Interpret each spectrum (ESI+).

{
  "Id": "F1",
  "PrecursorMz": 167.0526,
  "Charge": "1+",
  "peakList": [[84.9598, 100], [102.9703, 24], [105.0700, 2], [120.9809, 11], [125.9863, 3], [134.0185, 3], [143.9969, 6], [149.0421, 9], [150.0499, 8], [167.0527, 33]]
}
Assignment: Ion formula C9H11OS+; adduct and structure open. A better scan would help confirm this. Some main peaks are unassigned, so the spectrum may be mixed. Observed at 123 s.

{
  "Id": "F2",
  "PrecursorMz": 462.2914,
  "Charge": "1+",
  "peakList": [[80.9482, 5], [87.0441, 38, "C4H7O2+"], [89.0598, 100, "C4H9O2+"], [90.0633, 18], [99.0590, 4], [103.0760, 4, "C5H11O2+"], [133.0860, 44, "C6H13O3+"], [134.0893, 5], [135.0900, 6], [159.0656, 18, "C7H11O4+"], [175.0966, 6, "C8H15O4+"], [216.1241, 33, "C10H18NO4+"], [217.1267, 40], [239.1489, 6, "C10H23O6+"]]
}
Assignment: Tentative composition C19H44NO11+. Another ion of the same compound would help confirm this. Observed at 118 s.

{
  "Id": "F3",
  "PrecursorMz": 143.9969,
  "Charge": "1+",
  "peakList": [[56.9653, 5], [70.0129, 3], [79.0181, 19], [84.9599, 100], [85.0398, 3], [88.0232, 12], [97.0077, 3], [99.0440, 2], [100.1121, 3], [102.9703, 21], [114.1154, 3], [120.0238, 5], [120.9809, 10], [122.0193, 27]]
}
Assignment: Reads as inorganic or metal-containing ion. A better scan would help confirm this. Observed at 120 s.

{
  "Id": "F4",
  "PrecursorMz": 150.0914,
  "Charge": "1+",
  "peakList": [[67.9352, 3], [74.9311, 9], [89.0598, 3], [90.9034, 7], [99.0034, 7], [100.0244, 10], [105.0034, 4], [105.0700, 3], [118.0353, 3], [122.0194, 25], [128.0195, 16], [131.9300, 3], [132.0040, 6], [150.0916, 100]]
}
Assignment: Ion formula C9H12NO+; adduct and structure open. A better scan would help confirm this. Observed at 125 s.

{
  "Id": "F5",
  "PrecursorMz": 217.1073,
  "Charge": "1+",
  "peakList": [[55.0547, 8, "C4H7+"], [83.0493, 17, "C5H7O+"], [85.0649, 3], [89.0598, 15, "C4H9O2+"], [101.0598, 16, "C5H9O2+"], [111.0441, 65, "C6H7O2+"], [127.0754, 4, "C7H11O2+"], [129.0547, 23, "C6H9O3+"], [155.0704, 100, "C8H11O3+"], [156.0738, 4], [173.0810, 90, "C8H13O4+"], [174.0842, 4], [199.0965, 9, "C10H15O4+"], [217.1073, 65, "precursor"]]
}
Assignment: [M+H]+ of C10H16O5; best candidate, uncertain: Lactone G (AA-DEG), O=C1CCCCC(=O)OCCOCCO1. Observed at 124 s.
Structure candidates for C10H16O5 [M+H]+, most likely first: Lactone G (AA-DEG), O=C1CCCCC(=O)OCCOCCO1, p=63%; none of these, p=37%

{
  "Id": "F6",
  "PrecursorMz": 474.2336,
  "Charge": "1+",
  "peakList": [[81.0701, 11, "C6H9+"], [84.0810, 10, "C5H10N+"], [99.0441, 8, "C5H7O2+"], [102.0914, 9, "C5H12NO+"], [115.0390, 7, "C5H7O3+"], [123.1169, 36, "C9H15+"], [159.0653, 9, "C7H11O4+"], [203.0551, 23, "C8H11O6+"], [216.1234, 34, "C10H18NO4+"], [220.0818, 5, "C8H14NO6+"], [260.1128, 100, "C11H18NO6+"], [261.1159, 5], [286.1285, 4, "C13H20NO6+"], [474.2337, 38, "precursor"]]
}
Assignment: Tentative composition C22H36NO10+. Observed at 122 s.

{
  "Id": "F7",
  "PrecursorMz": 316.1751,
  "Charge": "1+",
  "peakList": [[58.0656, 4, "C3H8N+"], [62.0606, 4], [68.9901, 3], [69.0338, 4, "C4H5O+"], [81.0703, 22, "C6H9+"], [102.0915, 82, "C5H12NO+"], [123.1169, 65, "C9H15+"], [128.1073, 4, "C7H14NO+"], [129.0549, 6, "C6H9O3+"], [133.0650, 100, "C9H9O+"], [134.0685, 22], [222.8482, 3], [234.8047, 3], [256.1200, 5]]
}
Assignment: Likely formula C15H25NO6 ([M+H]+, ion C15H26NO6+). A better scan would help confirm this. Observed at 126 s.

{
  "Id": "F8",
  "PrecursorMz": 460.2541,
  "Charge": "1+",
  "peakList": [[81.0701, 13, "C6H9+"], [84.0809, 12, "C5H10N+"], [89.0598, 11, "C4H9O2+"], [99.0441, 16, "C5H7O2+"], [101.0234, 9, "C4H5O3+"], [102.0914, 13, "C5H12NO+"], [115.0390, 9, "C5H7O3+"], [123.1169, 40, "C9H15+"], [145.0498, 7, "C6H9O4+"], [159.0654, 12, "C7H11O4+"], [189.0759, 21, "C8H13O5+"], [216.1234, 50, "C10H18NO4+"], [246.1337, 100, "C11H20NO5+"], [460.2545, 40, "precursor"]]
}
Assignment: Likely formula C22H37NO9 ([M+H]+, ion C22H38NO9+). Observed at 120 s.
Structure candidates for C22H37NO9 [M+H]+, most likely first: COC(=O)CCC(=O)OC1CC(C)(C)N(CCOC(=O)CCC(=O)OCCO)C(C)(C)C1 (in silico), p=20%; none of these, p=80%

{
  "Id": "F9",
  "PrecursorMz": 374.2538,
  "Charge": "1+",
  "peakList": [[76.0758, 31, "C3H10NO+"], [80.9481, 3], [81.0702, 3], [84.0809, 5, "C5H10N+"], [99.0443, 12, "C5H7O2+"], [110.9631, 3], [116.1071, 100, "C6H14NO+"], [122.8777, 3], [123.1170, 11, "C9H15+"], [142.1218, 4], [156.8117, 3], [159.0652, 43, "C7H11O4+"], [348.3311, 3], [374.2545, 82, "precursor"]]
}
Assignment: Tentative composition C19H36NO6+. Observed at 125 s.

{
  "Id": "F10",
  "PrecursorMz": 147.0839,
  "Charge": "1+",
  "peakList": [[55.0548, 16, "C4H7+"], [62.9904, 32, "CH3OS+"], [69.0703, 4, "C5H9+"], [77.0059, 10, "C2H5OS+"], [85.1013, 18, "C6H13+"], [87.0264, 3, "C4H7S+"], [88.9527, 4], [91.0542, 4], [95.0856, 4, "C7H11+"], [97.1013, 16, "C7H13+"], [119.0492, 9], [123.9645, 3], [124.0151, 13], [147.0839, 100, "precursor"]]
}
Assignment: Likely formula C7H14OS ([M+H]+, ion C7H15OS+). Observed at 118 s.

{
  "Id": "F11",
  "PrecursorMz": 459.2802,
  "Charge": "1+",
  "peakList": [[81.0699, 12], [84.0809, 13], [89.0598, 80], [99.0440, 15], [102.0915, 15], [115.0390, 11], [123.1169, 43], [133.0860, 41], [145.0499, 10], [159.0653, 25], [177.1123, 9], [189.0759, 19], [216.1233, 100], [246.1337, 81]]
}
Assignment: Low-mass fragments fit 133.0860 C6H13O3+, 123.1169 C9H15+, 115.0390 C5H7O3+, 102.0915 C5H12NO+, 99.0440 C5H7O2+, 89.0598 C4H9O2+, 84.0809 C5H10N+, 81.0699 C6H9+. Often a marker: 133.0860 (polyethylene glycol unit), 89.0598 (polyethylene glycol unit); isomers are possible. No formula scored well. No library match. Observed at 119 s.

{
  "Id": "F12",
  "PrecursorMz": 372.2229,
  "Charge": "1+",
  "peakList": [[59.0496, 20, "C3H7O+"], [73.0290, 3], [80.9481, 4], [87.0441, 22, "C4H7O2+"], [89.0599, 41, "C4H9O2+ (*CCOCCO)"], [103.0390, 2], [117.0548, 100, "C5H9O3+"], [131.0706, 9, "C6H11O3+"], [133.0861, 29, "C6H13O3+ (*CCOCCOCCO)"], [161.0808, 16, "C7H13O4+"], [177.1126, 7, "C8H17O4+ (*CCOCCOCCOCCO)"], [219.1230, 2], [355.1962, 9, "C15H31O9+"]]
}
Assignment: [M+NH4]+ of C15H30O9, probably COC(=O)COCCOCCOCCOCCOCCOCCO. Class: Carboxylic acids and derivatives. Observed at 118 s.
Structure candidates for C15H30O9 [M+NH4]+, most likely first: COC(=O)COCCOCCOCCOCCOCCOCCO, p=72%; O=C(O)CCOCCOCCOCCOCCOCCOCCO, p=5%; none of these, p=23%

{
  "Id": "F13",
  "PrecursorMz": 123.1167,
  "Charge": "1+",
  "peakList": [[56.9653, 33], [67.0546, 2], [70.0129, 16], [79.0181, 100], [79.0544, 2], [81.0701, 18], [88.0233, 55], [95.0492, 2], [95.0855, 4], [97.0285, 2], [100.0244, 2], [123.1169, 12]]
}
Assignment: Tentative composition C9H15+. Some main peaks are unassigned, so the spectrum may be mixed. Observed at 116 s.

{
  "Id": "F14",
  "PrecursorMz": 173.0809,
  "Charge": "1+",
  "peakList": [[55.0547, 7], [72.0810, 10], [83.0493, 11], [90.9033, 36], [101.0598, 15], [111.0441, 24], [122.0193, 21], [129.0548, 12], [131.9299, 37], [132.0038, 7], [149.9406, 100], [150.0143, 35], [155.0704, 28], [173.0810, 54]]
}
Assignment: Ion formula C8H13O4+; adduct and structure open. May be an in-source fragment. Some main peaks are unassigned, so the spectrum may be mixed. Observed at 125 s.

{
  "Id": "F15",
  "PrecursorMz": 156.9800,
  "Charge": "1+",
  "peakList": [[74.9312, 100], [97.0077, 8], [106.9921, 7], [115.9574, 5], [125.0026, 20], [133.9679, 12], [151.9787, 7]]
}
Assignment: Reads as inorganic or metal-containing ion. Observed at 122 s.

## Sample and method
Source given for the study: environmental samples
Acquired on: Q Exactive
Preparation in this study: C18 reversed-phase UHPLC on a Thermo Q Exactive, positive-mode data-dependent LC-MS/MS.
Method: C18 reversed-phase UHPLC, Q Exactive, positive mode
Project: EMP 500 Metabolomics
MassIVE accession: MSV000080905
